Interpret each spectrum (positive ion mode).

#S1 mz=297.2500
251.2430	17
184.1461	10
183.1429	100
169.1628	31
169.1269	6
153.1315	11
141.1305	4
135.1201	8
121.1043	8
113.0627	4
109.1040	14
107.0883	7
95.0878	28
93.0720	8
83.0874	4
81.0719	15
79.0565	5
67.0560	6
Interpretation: Mass differences fit CH2O2 to 251.2430. By mass alone: 95.0878 C7H11+, 93.0720 C7H9+, 81.0719 C6H9+, 67.0560 C5H7+. Formula: undetermined. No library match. tR 426 s.

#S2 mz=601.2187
601.2191	100	C25H38NaO15+ (precursor)
599.3668	1
480.1838	2
479.1778	6
383.1085	1
382.1069	6
381.1044	28
365.1454	1
261.1164	1	C15H17O4+
234.0891	3
233.0845	24	C13H13O4+
177.1173	2
163.0800	2
149.0631	1
133.0895	2
121.0688	1
105.0357	1	C7H5O+
89.0627	2
Interpretation: Tentative composition C25H38NaO15+. This spectrum alone may not be enough to confirm it. Estimated probability 0.61. tR 432 s.

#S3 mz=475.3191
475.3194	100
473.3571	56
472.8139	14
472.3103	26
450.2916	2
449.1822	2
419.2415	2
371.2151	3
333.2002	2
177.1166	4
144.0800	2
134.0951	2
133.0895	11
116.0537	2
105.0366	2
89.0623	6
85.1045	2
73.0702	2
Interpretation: Tentative composition C27H43N2O5+. This spectrum alone may not be enough to confirm it. tR 432 s.

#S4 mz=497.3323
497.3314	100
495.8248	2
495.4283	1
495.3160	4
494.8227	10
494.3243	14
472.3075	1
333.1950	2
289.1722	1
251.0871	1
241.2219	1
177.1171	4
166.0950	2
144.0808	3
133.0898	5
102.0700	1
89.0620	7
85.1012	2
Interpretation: By mass alone: 89.0620 C4H9O2+, 85.1012 C6H13+. Often a marker: 89.0620 (polyethylene glycol unit); isomers are possible. Formula: undetermined. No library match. tR 435 s.

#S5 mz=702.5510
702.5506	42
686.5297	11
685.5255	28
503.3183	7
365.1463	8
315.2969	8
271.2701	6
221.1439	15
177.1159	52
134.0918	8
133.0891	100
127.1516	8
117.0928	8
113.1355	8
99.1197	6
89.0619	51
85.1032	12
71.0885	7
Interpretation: Mass differences fit NH3 to 685.5255. By mass alone: 89.0619 C4H9O2+, 85.1032 C6H13+. Often a marker: 89.0619 (polyethylene glycol unit); isomers are possible. Candidate ion formulas, none certain: C39H76NO9+ 0.22. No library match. tR 435 s.

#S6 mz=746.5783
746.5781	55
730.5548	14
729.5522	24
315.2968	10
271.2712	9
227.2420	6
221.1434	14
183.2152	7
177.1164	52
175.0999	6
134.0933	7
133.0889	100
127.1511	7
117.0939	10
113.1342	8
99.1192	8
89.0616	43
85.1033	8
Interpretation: Mass differences fit NH3 to 729.5522. By mass alone: 113.1342 C8H17+, 99.1192 C7H15+, 89.0616 C4H9O2+, 85.1033 C6H13+. Often a marker: 89.0616 (polyethylene glycol unit); isomers are possible. Formula: undetermined. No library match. tR 437 s.

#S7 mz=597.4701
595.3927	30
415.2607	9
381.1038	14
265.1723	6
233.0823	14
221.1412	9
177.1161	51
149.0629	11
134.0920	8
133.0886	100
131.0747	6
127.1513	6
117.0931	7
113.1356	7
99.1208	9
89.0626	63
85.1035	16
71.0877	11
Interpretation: By mass alone: 85.1035 C6H13+, 71.0877 C5H11+. Formula: undetermined. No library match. tR 438 s.

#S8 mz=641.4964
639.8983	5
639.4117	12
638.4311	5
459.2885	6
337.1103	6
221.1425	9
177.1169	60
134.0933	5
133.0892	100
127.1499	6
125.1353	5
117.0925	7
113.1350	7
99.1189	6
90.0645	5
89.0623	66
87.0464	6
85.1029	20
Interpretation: By mass alone: 127.1499 C9H19+, 113.1350 C8H17+, 99.1189 C7H15+, 87.0464 C4H7O2+, 85.1029 C6H13+. Formula: undetermined. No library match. tR 438 s.

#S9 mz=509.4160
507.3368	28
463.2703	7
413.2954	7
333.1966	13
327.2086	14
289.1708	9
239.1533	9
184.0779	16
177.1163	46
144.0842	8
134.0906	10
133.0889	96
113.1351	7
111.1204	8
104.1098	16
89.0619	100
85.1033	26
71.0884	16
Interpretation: By mass alone: 113.1351 C8H17+, 89.0619 C4H9O2+, 85.1033 C6H13+. Often a marker: 89.0619 (polyethylene glycol unit); isomers are possible. Formula: undetermined. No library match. tR 440 s.

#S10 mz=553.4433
551.3647	9
539.4268	4
371.2379	9
333.1984	5
283.1824	4
221.1430	6
178.1205	5
177.1166	49
134.0948	5
133.0893	100
117.0949	4
113.1356	5
111.1202	5
89.0617	62
87.0464	6	C4H7O2+
85.1031	22	C6H13+
83.0875	3
71.0884	9
Interpretation: Tentative composition C28H61N2O8+. This ion alone may not settle the call. Estimated probability 0.84. tR 441 s.

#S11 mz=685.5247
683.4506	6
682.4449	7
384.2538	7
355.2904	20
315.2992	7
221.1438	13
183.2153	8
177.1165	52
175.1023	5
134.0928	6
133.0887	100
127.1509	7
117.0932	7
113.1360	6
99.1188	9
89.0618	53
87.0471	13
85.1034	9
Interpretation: By mass alone: 117.0932 C6H13O2+, 99.1188 C7H15+, 89.0618 C4H9O2+, 85.1034 C6H13+. Often a marker: 89.0618 (polyethylene glycol unit); isomers are possible. Formula: undetermined. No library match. tR 441 s.

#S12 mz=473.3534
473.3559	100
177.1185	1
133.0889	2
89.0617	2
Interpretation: Tentative composition C26H49O7+. This scan alone may not settle the call. tR 442 s.

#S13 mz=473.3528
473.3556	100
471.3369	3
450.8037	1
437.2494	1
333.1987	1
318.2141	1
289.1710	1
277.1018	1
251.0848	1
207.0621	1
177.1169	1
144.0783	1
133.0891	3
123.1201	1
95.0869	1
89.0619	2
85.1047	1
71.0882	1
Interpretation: Tentative composition C26H49O7+. This scan alone may not settle the call. tR 444 s.

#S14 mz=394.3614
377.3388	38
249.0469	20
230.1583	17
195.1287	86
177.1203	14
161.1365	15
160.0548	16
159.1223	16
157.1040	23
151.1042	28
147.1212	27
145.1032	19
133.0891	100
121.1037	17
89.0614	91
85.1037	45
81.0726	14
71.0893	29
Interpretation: By mass alone: 121.1037 C9H13+, 89.0614 C4H9O2+. Often a marker: 89.0614 (polyethylene glycol unit); isomers are possible. Formula: undetermined. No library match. tR 446 s.

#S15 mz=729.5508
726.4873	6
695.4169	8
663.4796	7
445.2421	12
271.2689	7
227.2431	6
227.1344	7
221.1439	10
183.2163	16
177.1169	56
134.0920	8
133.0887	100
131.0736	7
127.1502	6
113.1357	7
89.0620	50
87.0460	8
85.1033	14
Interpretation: By mass alone: 127.1502 C9H19+, 89.0620 C4H9O2+, 87.0460 C4H7O2+, 85.1033 C6H13+. Often a marker: 89.0620 (polyethylene glycol unit); isomers are possible. Formula: undetermined. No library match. tR 448 s.

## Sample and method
Organism: Homo sapiens
Mass spectrometer: maXis
Preparation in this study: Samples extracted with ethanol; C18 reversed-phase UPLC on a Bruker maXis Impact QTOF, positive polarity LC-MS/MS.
Sample metadata: clinical group: healthy late preterm infant; material: feces; method: C18 RP-UPLC maXis Impact positive mode
